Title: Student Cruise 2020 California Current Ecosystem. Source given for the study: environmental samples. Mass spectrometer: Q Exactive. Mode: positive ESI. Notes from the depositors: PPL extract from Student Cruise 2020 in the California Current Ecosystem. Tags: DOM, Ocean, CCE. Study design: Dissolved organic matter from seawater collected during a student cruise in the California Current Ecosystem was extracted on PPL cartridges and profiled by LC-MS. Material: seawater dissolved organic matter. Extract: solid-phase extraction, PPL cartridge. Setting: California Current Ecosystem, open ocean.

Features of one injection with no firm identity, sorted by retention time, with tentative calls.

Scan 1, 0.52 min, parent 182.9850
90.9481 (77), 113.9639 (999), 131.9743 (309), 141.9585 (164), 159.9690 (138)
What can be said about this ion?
Reads as inorganic or metal-containing ion. (p = 0.80)

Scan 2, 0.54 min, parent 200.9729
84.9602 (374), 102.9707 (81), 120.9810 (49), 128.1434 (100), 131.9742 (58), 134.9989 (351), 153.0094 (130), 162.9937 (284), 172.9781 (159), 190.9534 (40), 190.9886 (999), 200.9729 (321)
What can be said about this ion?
Reads as calcium adduct ion (CaC8H3NO3+). (p = 0.93)

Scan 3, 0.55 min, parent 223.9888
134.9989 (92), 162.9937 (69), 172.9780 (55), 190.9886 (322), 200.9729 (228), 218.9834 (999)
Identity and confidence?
Reads as metal adduct ion. (p = 0.58)

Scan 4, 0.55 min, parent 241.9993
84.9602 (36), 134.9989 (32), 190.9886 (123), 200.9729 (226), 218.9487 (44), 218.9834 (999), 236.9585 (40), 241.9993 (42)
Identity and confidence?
Reads as inorganic or metal-containing ion. (p = 0.80)

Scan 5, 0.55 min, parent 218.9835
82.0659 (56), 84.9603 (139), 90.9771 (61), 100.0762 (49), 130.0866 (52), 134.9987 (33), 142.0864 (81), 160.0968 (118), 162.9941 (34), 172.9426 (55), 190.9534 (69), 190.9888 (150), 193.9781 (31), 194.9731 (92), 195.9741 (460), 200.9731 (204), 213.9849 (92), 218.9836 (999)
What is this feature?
Reads as inorganic or metal-containing ion. (p = 0.80)

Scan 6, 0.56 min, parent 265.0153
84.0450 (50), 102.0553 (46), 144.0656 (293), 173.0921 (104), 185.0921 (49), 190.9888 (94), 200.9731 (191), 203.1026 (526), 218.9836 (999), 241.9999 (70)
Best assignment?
No confident formula. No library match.

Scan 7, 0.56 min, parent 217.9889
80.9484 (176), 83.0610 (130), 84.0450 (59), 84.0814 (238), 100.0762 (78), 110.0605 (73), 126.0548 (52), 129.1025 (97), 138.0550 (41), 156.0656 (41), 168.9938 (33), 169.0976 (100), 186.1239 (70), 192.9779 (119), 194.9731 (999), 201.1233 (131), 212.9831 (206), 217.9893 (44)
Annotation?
Reads as inorganic or metal-containing ion. This scan alone may not settle the call. (p = 0.78)

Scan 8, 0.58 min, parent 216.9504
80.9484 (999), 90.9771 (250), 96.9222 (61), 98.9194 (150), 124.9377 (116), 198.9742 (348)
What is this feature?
Reads as inorganic or metal-containing ion. (p = 0.80)

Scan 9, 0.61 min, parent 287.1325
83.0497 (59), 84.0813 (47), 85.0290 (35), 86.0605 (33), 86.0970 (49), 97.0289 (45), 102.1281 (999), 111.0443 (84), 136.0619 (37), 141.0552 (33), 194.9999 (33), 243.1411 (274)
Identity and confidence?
Small ions: 111.0443 C6H7O2+, 83.0497 C5H7O+. No confident formula. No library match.

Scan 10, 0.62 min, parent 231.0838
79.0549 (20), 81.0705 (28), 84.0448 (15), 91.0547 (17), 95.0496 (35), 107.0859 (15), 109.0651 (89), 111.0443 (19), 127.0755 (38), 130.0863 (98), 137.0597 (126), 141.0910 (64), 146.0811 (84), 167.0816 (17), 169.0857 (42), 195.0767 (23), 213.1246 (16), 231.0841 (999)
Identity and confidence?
Small ions: 107.0859 C8H11+, 95.0496 C6H7O+, 91.0547 C7H7+, 84.0448 C4H6NO+, 81.0705 C6H9+, 79.0549 C6H7+. No confident formula. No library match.

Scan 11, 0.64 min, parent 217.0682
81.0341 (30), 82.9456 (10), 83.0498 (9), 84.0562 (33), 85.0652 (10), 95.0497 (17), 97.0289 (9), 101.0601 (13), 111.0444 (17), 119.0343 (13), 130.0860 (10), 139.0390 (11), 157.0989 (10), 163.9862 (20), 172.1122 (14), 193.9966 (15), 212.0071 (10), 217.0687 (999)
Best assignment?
Composition C7H14NaO6+; not identified further. This ion alone may not settle the call.

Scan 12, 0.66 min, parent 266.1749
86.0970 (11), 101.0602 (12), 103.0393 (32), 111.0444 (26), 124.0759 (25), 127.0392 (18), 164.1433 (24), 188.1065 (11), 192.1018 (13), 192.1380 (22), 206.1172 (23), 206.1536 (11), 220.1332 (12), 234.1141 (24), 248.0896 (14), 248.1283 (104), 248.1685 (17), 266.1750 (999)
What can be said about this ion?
Best ion formula, uncertain: C15H24NO3+. (p = 0.64).
Assigned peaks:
  86.0970 C5H12N+
  101.0602 C5H9O2+
  103.0393 C4H7O3+
  111.0444 C6H7O2+
  124.0759 C7H10NO+
  127.0392 C6H7O3+
  164.1433 C11H18N+
  192.1018 C11H14NO2+ (loss of C4H10O)
  192.1380 C12H18NO+ (loss of C3H6O2)
  206.1172 C12H16NO2+ (loss of C3H8O)
  206.1536 C13H20NO+ (loss of C2H4O2)
  220.1332 C13H18NO2+ (loss of C2H6O)
  266.1750 precursor

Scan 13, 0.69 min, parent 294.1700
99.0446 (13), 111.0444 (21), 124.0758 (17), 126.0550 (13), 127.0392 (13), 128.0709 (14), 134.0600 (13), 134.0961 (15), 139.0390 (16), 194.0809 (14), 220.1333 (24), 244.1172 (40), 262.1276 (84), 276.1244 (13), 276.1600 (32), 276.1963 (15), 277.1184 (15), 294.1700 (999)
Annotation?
Best ion formula, uncertain: C16H24NO4+. (p = 0.54).
Assigned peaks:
  99.0446 C5H7O2+
  111.0444 C6H7O2+
  124.0758 C7H10NO+
  126.0550 C6H8NO2+
  127.0392 C6H7O3+
  128.0709 C6H10NO2+
  134.0600 C8H8NO+
  134.0961 C9H12N+
  139.0390 C7H7O3+
  194.0809 C10H12NO3+
  220.1333 C13H18NO2+ (loss of C3H6O2)
  276.1600 C16H22NO3+ (loss of H2O)
  294.1700 precursor

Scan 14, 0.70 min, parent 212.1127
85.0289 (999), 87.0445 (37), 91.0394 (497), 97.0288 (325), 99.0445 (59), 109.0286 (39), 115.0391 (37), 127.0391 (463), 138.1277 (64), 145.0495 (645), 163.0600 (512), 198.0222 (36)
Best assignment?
Tentatively Methyl beta-galactoside, COC1OC(CO)C(O)C(O)C1O or a related isomer (C7H14O6, [M+NH4]+). (p = 0.51).
Ranked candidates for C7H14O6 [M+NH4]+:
  51% Methyl beta-galactoside, COC1OC(CO)C(O)C(O)C1O
  11% 1-(5-hydroxy-4-methoxy-1,3-dioxan-2-yl)ethane-1,2-diol, COC1OC(C(O)CO)OCC1O
  38% other
Assigned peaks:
  85.0289 C4H5O2+
  91.0394 C3H7O3+
  97.0288 C5H5O2+
  99.0445 C5H7O2+
  127.0391 C6H7O3+ (loss of CH11NO3)
  145.0495 C6H9O4+ (loss of CH9NO2)
  163.0600 C6H11O5+ (loss of CH7NO)

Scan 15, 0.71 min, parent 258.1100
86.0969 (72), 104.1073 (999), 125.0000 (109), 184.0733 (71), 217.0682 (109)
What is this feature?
Tentative formulas, best first: C8H21NO6P+ 0.52; C10H21KNO4+ 0.16. If C8H21NO6P+: fragment formulas: 184.0733 C5H15NO4P+, 125.0000 C2H6O4P+, 104.1073 C5H14NO+, 86.0969 C5H12N+. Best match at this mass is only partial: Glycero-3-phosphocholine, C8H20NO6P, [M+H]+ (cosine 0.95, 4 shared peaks).
